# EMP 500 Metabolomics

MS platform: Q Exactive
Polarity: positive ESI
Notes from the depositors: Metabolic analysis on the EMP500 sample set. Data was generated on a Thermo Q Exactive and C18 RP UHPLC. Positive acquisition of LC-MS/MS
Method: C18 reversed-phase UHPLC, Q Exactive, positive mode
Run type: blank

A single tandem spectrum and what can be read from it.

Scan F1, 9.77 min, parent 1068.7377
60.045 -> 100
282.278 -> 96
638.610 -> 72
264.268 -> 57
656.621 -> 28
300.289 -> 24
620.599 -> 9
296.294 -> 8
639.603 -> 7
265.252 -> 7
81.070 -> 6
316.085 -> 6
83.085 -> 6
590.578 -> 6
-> By mass alone: 83.085 C6H11+, 81.070 C6H9+, 60.045 C2H6NO+.
